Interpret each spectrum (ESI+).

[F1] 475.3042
(55.0548,25.59) (C4H7+)
(67.0547,34.89) (C5H7+)
(69.0703,37.87) (C5H9+)
(79.0545,32.28) (C6H7+)
(81.0701,100.00) (C6H9+)
(85.0650,35.08) (C5H9O+)
(87.0442,18.95) (C4H7O2+)
(91.0544,21.78) (C7H7+)
(93.0700,46.51) (C7H9+)
(95.0856,67.24) (C7H11+)
(99.0806,49.85) (C6H11O+)
(101.0598,21.91) (C5H9O2+)
(105.0700,28.15) (C8H9+)
(107.0857,39.92) (C8H11+)
(109.1014,31.96) (C8H13+)
(111.0441,24.78) (C6H7O2+)
(119.0856,40.43) (C9H11+)
(121.1013,34.16)
(131.0857,33.47) (C10H11+)
(133.1013,39.55)
(135.0806,22.08) (C9H11O+)
(135.1168,27.86) (C10H15+)
(145.1013,35.18) (C11H13+)
(147.1171,25.76) (C11H15+)
(149.0963,39.97) (C10H13O+)
(159.1170,33.98) (C12H15+)
(161.1327,28.78) (C12H17+)
(169.1013,18.70) (C13H13+)
(171.1171,18.64) (C13H15+)
(173.1326,21.92) (C13H17+)
(183.1168,22.51) (C14H15+)
(185.1325,21.18) (C14H17+)
(337.2744,34.33) (C21H37O3+ (loss of C7H6O3))
(423.2877,18.93)
(441.2999,28.30)
(459.3094,27.54)
ID: C28H43O6+; most likely C28H42O6 as [M+H]+. No structure assigned. This scan alone may not settle the call. Retention time: 5.0 min.
Chance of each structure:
  Ambruticin, CCC1OC(C(C)=CC(C)C=CC2C(C)C2C=CC2OC(CC(=O)O)CC(O)C2O)CC=C1C as [M+H]+ 0.46
  CCC(O)C(C)C1OC1CC(C)C=CC=C(C)C1OC(=O)CC(O)C=CC(C)(O)C(O)C=CC1C as [M+H-H2O]+ 0.04
  none of these 0.50

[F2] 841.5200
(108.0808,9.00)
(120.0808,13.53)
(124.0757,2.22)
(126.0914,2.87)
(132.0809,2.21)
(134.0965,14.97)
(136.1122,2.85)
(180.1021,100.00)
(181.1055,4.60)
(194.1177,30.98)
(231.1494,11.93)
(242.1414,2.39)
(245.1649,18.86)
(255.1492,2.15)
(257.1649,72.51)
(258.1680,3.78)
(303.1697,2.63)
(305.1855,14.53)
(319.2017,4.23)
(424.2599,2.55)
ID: By mass alone: 134.0965 C9H12N+, 120.0808 C8H10N+, 108.0808 C7H10N+. Retention time: 5.0 min.

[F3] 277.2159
(55.0548,13.56) (C4H7+)
(67.0547,28.32) (C5H7+)
(69.0703,21.36) (C5H9+)
(71.0859,9.35) (C5H11+)
(79.0545,33.01) (C6H7+ (loss of C12H22O2))
(81.0702,53.52) (C6H9+ (loss of C12H20O2))
(83.0858,18.20) (C6H11+ (loss of C12H18O2))
(91.0544,14.75) (C7H7+ (loss of C11H22O2))
(93.0700,68.70) (C7H9+ (loss of C11H20O2))
(95.0857,48.66) (C7H11+ (loss of C11H18O2))
(105.0700,24.10) (C8H9+ (loss of C10H20O2))
(107.0857,53.42) (C8H11+ (loss of C10H18O2))
(109.1014,27.78) (C8H13+ (loss of C10H16O2))
(119.0857,27.20) (C9H11+ (loss of C9H18O2))
(121.1013,51.61)
(123.1169,11.25) (C9H15+ (loss of C9H14O2))
(131.0857,10.57) (C10H11+ (loss of C8H18O2))
(133.1013,29.03)
(135.1169,55.81) (C10H15+ (loss of C8H14O2))
(145.1013,11.98) (C11H13+ (loss of C7H16O2))
(147.1170,25.22) (C11H15+ (loss of C7H14O2))
(149.0963,8.97) (C10H13O+ (loss of C8H16O))
(149.1327,34.18) (C11H17+ (loss of C7H12O2))
(159.1170,10.52) (C12H15+ (loss of C6H14O2))
(161.1324,16.17) (C12H17+ (loss of C6H12O2))
(163.1122,8.75) (C11H15O+ (loss of C7H14O))
(163.1484,14.31) (C12H19+ (loss of C6H10O2))
(171.1172,8.06)
(175.1480,12.49) (C13H19+ (loss of C5H10O2))
(216.1278,14.23)
(221.1540,9.14) (C14H21O2+ (loss of C4H8))
(225.1328,77.10)
(234.1380,50.00)
(241.1959,9.66) (C18H25+ (loss of 2 H2O))
(259.2057,16.76) (C18H27O+ (loss of H2O))
(277.2162,100.00) (precursor)
ID: The ion is C18H29O2+. Retention time: 4.9 min.

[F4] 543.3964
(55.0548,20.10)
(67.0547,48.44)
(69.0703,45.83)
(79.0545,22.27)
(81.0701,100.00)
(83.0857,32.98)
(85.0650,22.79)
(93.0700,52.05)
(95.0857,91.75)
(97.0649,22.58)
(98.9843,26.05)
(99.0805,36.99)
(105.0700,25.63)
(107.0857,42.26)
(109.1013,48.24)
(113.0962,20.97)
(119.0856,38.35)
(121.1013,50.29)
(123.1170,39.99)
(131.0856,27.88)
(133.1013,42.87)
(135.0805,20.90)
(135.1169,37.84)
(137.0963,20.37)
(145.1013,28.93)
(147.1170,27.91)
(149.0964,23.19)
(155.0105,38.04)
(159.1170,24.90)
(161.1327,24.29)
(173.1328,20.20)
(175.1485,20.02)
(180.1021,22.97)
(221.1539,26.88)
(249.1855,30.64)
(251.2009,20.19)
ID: By mass alone: 173.1328 C13H17+, 161.1327 C12H17+, 159.1170 C12H15+, 147.1170 C11H15+, 145.1013 C11H13+, 135.1169 C10H15+, 131.0856 C10H11+, 123.1170 C9H15+, 119.0856 C9H11+, 109.1013 C8H13+, 107.0857 C8H11+, 105.0700 C8H9+, 95.0857 C7H11+, 93.0700 C7H9+, 83.0857 C6H11+, 81.0701 C6H9+, 79.0545 C6H7+, 69.0703 C5H9+, 67.0547 C5H7+, 55.0548 C4H7+. Retention time: 4.9 min.

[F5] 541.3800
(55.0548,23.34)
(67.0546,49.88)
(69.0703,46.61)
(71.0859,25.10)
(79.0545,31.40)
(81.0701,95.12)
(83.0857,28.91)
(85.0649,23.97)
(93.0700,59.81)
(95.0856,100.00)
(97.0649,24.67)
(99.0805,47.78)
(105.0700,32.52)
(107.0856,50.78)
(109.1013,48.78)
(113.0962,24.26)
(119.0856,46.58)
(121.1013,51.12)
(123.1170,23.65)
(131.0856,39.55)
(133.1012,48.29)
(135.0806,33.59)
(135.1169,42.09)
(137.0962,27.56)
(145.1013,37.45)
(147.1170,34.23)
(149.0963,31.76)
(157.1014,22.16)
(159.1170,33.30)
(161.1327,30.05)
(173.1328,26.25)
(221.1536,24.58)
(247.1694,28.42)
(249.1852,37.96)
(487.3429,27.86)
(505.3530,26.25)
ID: By mass alone: 173.1328 C13H17+, 161.1327 C12H17+, 159.1170 C12H15+, 157.1014 C12H13+, 147.1170 C11H15+, 145.1013 C11H13+, 135.1169 C10H15+, 131.0856 C10H11+, 123.1170 C9H15+, 119.0856 C9H11+, 109.1013 C8H13+, 107.0856 C8H11+, 105.0700 C8H9+, 95.0856 C7H11+, 93.0700 C7H9+, 83.0857 C6H11+, 81.0701 C6H9+, 79.0545 C6H7+, 71.0859 C5H11+, 69.0703 C5H9+, 67.0546 C5H7+, 55.0548 C4H7+. Retention time: 5.0 min.

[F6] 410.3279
(67.0546,3.73)
(69.0703,5.45) (C5H9+)
(81.0701,12.63) (C6H9+)
(93.0700,5.91) (C7H9+)
(95.0856,10.60) (C7H11+)
(105.0700,4.03) (C8H9+)
(107.0856,7.79) (C8H11+)
(109.1013,9.35) (C8H13+)
(119.0856,4.68) (C9H11+)
(121.1013,7.70)
(133.1012,7.25)
(135.1169,10.03) (C10H15+)
(147.1170,7.82) (C11H15+)
(149.1327,6.73) (C11H17+)
(159.1172,3.65)
(161.1326,7.46) (C12H17+)
(163.1484,5.42) (C12H19+)
(175.1483,6.97) (C13H19+)
(189.1639,5.41) (C14H21+)
(195.1380,6.35) (C12H19O2+)
(201.1640,4.22) (C15H21+)
(215.1798,9.38) (C16H23+ (loss of C8H21NO4))
(221.1538,6.32) (C14H21O2+ (loss of C10H23NO2))
(229.1950,4.19)
(235.1694,4.18) (C15H23O2+ (loss of C9H21NO2))
(243.2110,5.02)
(247.1694,5.87)
(261.1848,5.12)
(275.2002,3.74)
(321.2573,6.11) (C24H33+ (loss of H11NO4))
(338.2558,8.42)
(339.2679,13.34) (C24H35O+ (loss of H9NO3))
(356.2671,19.46)
(357.2791,100.00) (C24H37O2+ (loss of 2 H2O + NH3))
(358.2827,9.25)
(374.2775,7.39)
ID: [M+NH4]+ of C24H40O4; probably Deoxycholic acid, CC(CCC(=O)O)C1CCC2C3CCC4CC(O)CCC4(C)C3CC(O)C12C or a near isomer. Retention time: 5.0 min.
Chance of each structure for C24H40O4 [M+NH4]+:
  Deoxycholic acid, CC(CCC(=O)O)C1CCC2C3CCC4CC(O)CCC4(C)C3CC(O)C12C 0.40
  Hyodeoxycholic acid, CC(CCC(=O)O)C1CCC2C3CC(O)C4CC(O)CCC4(C)C3CCC12C 0.08
  ChenoDeoxyCholic acid, CC(CCC(=O)O)C1CCC2C3C(O)CC4CC(O)CCC4(C)C3CCC12C 0.08
  CC(CCC(=O)O)C1CCC2C3CCC4CC(O)CCC4(C)C3C(O)CC12C 0.04
  11beta,12beta-Dihydroxy-5beta-cholan-24-oic Acid, CC(CCC(=O)O)C1CCC2C3CCC4CCCCC4(C)C3C(O)C(O)C12C 0.04
  none of these 0.36

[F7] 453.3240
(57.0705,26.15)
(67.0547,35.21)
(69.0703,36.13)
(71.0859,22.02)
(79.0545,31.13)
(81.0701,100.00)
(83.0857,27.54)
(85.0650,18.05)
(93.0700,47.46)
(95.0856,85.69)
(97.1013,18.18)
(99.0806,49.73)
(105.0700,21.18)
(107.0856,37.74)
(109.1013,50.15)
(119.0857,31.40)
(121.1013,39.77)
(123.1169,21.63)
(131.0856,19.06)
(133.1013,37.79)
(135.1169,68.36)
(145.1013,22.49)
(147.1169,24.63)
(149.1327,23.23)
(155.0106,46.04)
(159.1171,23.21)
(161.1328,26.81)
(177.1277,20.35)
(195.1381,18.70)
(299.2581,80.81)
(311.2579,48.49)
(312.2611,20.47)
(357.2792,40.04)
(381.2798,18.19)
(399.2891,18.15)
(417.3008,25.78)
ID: By mass alone: 161.1328 C12H17+, 159.1171 C12H15+, 149.1327 C11H17+, 147.1169 C11H15+, 145.1013 C11H13+, 135.1169 C10H15+, 131.0856 C10H11+, 123.1169 C9H15+, 119.0857 C9H11+, 109.1013 C8H13+, 107.0856 C8H11+, 105.0700 C8H9+, 97.1013 C7H13+, 95.0856 C7H11+, 93.0700 C7H9+, 83.0857 C6H11+, 81.0701 C6H9+, 79.0545 C6H7+, 71.0859 C5H11+, 69.0703 C5H9+, 67.0547 C5H7+, 57.0705 C4H9+. Retention time: 5.0 min.

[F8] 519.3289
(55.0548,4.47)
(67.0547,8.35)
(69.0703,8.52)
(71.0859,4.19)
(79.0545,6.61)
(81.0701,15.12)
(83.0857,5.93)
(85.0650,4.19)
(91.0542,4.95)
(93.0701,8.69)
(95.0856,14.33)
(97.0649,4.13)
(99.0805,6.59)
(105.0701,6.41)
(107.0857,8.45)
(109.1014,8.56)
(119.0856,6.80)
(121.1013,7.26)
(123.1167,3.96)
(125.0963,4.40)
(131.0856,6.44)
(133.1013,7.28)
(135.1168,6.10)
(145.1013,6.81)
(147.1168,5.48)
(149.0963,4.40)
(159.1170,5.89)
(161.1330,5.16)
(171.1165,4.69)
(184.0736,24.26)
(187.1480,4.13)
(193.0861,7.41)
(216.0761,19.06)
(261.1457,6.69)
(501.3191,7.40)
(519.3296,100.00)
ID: Ranked ion formulas (unconfirmed): C28H48NaO7+, score 0.52. If right, neutral C28H48O7, [M+Na]+. If C28H48NaO7+: peaks explained: 501.3191 C28H46NaO6+, 261.1457 C14H22NaO3+, 193.0861 C11H13O3+, 187.1480 C14H19+, 171.1165 C13H15+, 161.1330 C12H17+, 159.1170 C12H15+, 149.0963 C10H13O+, 147.1168 C11H15+, 145.1013 C11H13+, 135.1168 C10H15+, 131.0856 C10H11+, 125.0963 C8H13O+, 123.1167 C9H15+, 119.0856 C9H11+, 109.1014 C8H13+, 107.0857 C8H11+, 105.0701 C8H9+, 99.0805 C6H11O+, 97.0649 C6H9O+, 95.0856 C7H11+, 93.0701 C7H9+, 91.0542 C7H7+, 85.0650 C5H9O+, 83.0857 C6H11+, 81.0701 C6H9+, 79.0545 C6H7+, 71.0859 C5H11+, 69.0703 C5H9+, 67.0547 C5H7+, 55.0548 C4H7+. Mass differences fit H2O to 501.3191. Retention time: 5.0 min.

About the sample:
Acquired on: Q Exactive
Run type: blank
Method: C18 positive ESI, Q Exactive
Dataset: Amerindians UrbanizationGradient
